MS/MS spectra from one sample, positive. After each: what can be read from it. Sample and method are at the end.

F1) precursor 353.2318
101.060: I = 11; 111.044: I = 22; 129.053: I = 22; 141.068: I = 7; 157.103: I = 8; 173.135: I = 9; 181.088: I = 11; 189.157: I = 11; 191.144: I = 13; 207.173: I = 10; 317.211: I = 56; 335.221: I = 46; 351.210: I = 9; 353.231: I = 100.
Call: Likely formula C20H32O5 ([M+H]+, ion C20H33O5+). Retention time: 155 s.
Peak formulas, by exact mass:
m/z 101.060 C5H9O2+
m/z 111.044 C6H7O2+
m/z 129.053 C6H9O3+
m/z 207.173 C14H23O+
m/z 317.211 C20H29O3+
m/z 335.221 C20H31O4+
m/z 353.231 precursor

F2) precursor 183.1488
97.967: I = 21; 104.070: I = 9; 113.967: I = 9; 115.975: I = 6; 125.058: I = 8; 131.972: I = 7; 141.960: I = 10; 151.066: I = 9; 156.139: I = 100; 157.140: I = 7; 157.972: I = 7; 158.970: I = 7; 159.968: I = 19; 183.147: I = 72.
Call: Likely formula C10H18N2O ([M+H]+, ion C10H19N2O+). This scan alone may not settle the call. Retention time: 155 s.
Peak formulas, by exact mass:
m/z 156.139 C9H18NO+
m/z 183.147 precursor

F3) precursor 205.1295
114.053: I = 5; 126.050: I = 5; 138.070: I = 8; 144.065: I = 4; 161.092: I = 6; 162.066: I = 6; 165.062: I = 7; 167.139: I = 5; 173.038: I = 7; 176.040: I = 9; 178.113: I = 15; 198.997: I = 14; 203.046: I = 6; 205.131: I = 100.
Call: Tentative composition C10H18N2NaO+. This ion alone may not settle the call. Retention time: 155 s.

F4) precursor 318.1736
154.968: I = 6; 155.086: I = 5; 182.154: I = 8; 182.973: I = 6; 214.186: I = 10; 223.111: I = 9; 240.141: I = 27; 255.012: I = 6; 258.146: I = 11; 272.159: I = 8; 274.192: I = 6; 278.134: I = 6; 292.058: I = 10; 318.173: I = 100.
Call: Low-mass fragments fit 155.086 C12H11+. Retention time: 163 s.

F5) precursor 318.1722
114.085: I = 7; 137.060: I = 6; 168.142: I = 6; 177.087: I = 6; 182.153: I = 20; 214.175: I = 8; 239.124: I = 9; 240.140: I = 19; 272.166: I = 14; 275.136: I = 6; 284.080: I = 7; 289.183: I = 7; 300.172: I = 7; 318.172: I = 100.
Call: Mass differences fit CH2O2 to 272.166. Tentative formulas, best first: C15H28NO4S+ (37% of fragment height). Retention time: 164 s.

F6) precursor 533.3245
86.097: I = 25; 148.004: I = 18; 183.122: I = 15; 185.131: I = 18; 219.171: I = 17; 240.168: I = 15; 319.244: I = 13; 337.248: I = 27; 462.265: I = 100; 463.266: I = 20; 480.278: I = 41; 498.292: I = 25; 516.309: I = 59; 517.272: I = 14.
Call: [M+NH4]+ of C26H45NO7S; a weak lead is Taurocholic acid, CC(CCC(=O)NCCS(=O)(=O)O)C1CCC2C3C(O)CC4CC(O)CCC4(C)C3CC(O)C12C or something close to it. Retention time: 164 s.
Chance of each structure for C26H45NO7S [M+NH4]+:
CC(CCC(=O)NCCS(=O)(=O)O)C1CCC2C3CC(O)C4CC(O)CCC4(C)C3CC(O)C12C (10%)
Taurocholic acid, CC(CCC(=O)NCCS(=O)(=O)O)C1CCC2C3C(O)CC4CC(O)CCC4(C)C3CC(O)C12C (10%)
CC(CCC(=O)NCCS(=O)(=O)O)C1CCC2C3(O)CCC4CC(O)CCC4(C)C3CC(O)C12C (9%)
CC1CC(O)CC2CC(O)C3C(CC(O)C4(C)C(C(C)CCC(=O)NCCS(=O)(=O)O)CCC34)C12 (6%)
taurohyocholic acid, CC(CCC(=O)NCCS(=O)(=O)O)C1CCC2C3C(O)C(O)C4CC(O)CCC4(C)C3CCC12C (3%)
something else (62%)
Peak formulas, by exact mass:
m/z 86.097 C5H12N+
m/z 185.131 C14H17+
m/z 219.171 C10H23N2O3+
m/z 319.244 C21H35S+
m/z 337.248 C19H33N2O3+
m/z 462.265 C26H40NO4S+
m/z 480.278 C26H42NO5S+

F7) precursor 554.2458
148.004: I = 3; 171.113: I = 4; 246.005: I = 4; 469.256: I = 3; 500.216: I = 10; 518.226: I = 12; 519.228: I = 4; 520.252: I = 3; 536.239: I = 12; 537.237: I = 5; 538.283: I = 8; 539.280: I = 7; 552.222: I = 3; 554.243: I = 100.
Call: Mass differences fit 2 H2O to 518.226, 3 H2O to 500.216. Tentative formulas, best first: C27H35F3N3O6+ (58% of fragment height). Retention time: 165 s.

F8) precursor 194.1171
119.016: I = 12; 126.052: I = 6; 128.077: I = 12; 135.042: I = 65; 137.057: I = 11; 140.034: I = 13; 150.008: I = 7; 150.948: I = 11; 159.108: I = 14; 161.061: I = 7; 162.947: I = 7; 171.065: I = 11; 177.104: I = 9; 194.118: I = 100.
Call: Tentative composition C11H16NO2+. Retention time: 166 s.

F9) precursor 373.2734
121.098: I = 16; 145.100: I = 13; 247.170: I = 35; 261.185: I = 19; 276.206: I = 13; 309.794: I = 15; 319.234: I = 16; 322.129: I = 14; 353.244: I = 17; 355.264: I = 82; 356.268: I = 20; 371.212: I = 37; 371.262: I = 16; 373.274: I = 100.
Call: The ion is C24H37O3+. Retention time: 168 s.

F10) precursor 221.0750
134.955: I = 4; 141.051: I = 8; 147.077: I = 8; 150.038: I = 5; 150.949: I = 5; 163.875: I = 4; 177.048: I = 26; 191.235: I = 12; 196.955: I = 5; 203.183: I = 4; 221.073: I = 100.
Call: Tentatively 2-(4-Morpholinyl)benzothiazole, c1ccc2sc(N3CCOCC3)nc2c1 (C11H12N2OS, [M+H]+). Retention time: 168 s.

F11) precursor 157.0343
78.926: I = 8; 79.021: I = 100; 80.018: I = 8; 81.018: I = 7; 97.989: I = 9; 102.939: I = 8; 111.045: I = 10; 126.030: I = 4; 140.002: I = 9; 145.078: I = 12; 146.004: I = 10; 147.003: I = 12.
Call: Tentative composition C4H13O2S2+. This scan alone may not settle the call. Retention time: 168 s.
Peak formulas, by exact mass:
m/z 79.021 C2H7OS+

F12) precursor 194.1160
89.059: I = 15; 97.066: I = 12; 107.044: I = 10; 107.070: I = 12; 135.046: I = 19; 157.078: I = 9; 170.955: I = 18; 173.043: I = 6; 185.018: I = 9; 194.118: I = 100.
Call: Tentative composition C11H16NO2+. This scan alone may not settle the call. Retention time: 170 s.

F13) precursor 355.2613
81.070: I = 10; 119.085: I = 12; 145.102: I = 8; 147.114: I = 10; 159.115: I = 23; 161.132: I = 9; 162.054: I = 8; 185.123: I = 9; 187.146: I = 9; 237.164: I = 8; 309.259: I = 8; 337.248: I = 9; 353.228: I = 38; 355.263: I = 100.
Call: Tentative composition C24H35O2+. May be an in-source fragment. Retention time: 172 s.

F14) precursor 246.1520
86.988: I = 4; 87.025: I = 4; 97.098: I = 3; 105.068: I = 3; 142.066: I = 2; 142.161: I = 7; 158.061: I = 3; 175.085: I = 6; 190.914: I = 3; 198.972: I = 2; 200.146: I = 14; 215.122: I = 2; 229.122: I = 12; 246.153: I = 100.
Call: Likely formula C12H23NO2S ([M+H]+, ion C12H24NO2S+). Retention time: 172 s.

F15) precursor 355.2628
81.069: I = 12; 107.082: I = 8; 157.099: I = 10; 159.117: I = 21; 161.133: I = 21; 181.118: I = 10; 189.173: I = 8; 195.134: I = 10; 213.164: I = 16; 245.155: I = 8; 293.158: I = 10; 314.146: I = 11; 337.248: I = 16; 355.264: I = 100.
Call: Tentative composition C24H35O2+. May be an in-source fragment. Retention time: 173 s.

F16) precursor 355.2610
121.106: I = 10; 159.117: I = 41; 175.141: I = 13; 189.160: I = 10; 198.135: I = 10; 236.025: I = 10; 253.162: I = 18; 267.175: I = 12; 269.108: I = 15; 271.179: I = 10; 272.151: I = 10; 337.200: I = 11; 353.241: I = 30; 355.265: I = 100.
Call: Tentative composition C24H35O2+. This scan alone may not settle the call. Retention time: 175 s.

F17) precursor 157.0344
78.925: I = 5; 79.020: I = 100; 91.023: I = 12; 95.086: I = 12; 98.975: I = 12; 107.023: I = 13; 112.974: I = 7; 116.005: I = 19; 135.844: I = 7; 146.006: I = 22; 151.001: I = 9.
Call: The ion is C4H13O2S2+. This scan alone may not settle the call. Retention time: 177 s.
Peak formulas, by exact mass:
m/z 79.020 C2H7OS+

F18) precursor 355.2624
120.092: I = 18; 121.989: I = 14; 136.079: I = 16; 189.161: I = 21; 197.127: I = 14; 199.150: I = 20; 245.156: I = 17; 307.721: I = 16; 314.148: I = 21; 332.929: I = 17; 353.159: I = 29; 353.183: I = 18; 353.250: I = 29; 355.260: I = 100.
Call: Tentative composition C24H35O2+. This scan alone may not settle the call. Much of the strong signal is not assigned to this ion. Retention time: 177 s.

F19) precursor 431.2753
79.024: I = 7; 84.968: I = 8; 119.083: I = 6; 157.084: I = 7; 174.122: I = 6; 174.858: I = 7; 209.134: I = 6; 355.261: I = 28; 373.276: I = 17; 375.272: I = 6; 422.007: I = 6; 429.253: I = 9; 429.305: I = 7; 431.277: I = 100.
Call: Tentative composition C24H40NaO5+. This scan alone may not settle the call. Retention time: 178 s.

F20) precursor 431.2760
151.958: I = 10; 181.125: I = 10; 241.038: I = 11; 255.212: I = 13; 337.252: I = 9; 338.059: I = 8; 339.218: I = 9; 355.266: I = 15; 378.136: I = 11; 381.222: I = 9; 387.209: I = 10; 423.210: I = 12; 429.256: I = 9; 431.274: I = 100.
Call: Tentative composition C24H40NaO5+. This scan alone may not settle the call. Retention time: 179 s.

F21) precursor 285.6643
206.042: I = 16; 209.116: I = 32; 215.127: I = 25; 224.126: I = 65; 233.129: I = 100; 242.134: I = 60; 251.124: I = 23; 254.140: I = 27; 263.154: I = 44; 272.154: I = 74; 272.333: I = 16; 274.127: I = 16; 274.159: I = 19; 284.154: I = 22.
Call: No annotation. Retention time: 180 s.

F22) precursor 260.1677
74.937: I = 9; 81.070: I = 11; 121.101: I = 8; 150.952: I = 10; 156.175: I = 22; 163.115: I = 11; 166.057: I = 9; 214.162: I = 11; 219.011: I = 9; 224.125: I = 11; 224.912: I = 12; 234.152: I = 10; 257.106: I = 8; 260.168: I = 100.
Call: Tentative composition C13H26NO2S+. This scan alone may not settle the call. Retention time: 181 s.

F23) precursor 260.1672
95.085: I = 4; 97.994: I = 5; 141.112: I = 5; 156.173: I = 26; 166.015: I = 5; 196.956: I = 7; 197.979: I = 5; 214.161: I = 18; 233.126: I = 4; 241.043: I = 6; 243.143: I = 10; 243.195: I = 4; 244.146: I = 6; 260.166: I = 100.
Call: Tentative composition C13H26NO2S+. This scan alone may not settle the call. Retention time: 182 s.

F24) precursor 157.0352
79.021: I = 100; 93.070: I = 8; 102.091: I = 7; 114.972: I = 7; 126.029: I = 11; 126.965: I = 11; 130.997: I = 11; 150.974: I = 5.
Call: Tentative composition C4H13O2S2+. This scan alone may not settle the call. Retention time: 182 s.
Peak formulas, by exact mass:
m/z 79.021 C2H7OS+

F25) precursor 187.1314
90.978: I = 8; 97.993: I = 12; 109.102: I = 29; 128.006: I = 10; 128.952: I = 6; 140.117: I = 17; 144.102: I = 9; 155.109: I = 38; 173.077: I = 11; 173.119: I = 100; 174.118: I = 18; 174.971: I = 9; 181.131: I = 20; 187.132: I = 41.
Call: Tentative composition C10H19O3+. This scan alone may not settle the call. Retention time: 183 s.

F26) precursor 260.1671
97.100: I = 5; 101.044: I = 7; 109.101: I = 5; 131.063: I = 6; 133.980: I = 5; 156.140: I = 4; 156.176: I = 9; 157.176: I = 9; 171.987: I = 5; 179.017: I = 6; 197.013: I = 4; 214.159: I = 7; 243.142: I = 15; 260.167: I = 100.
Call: Tentative composition C13H26NO2S+. This scan alone may not settle the call. Retention time: 184 s.

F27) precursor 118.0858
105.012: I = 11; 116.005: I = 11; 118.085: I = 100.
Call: Tentative composition C5H12NO2+. This scan alone may not settle the call. Retention time: 187 s.

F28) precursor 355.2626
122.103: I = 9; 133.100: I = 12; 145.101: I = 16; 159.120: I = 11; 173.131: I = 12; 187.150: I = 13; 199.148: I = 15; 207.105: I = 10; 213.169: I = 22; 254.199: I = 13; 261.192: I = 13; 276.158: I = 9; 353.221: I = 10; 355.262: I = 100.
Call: Tentative composition C24H35O2+. Retention time: 189 s.

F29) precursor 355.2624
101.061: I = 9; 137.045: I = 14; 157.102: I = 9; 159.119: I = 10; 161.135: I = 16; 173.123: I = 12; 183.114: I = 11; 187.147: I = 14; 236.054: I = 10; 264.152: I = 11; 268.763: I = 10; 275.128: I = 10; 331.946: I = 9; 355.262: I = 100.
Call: Tentative composition C24H35O2+. This scan alone may not settle the call. Retention time: 190 s.

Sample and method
Organism: Mus musculus
MS platform: maXis
Study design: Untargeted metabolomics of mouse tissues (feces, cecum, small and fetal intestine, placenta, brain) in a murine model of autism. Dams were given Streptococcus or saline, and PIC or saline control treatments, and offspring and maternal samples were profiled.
Title: CalTech murine model autism study
Tags: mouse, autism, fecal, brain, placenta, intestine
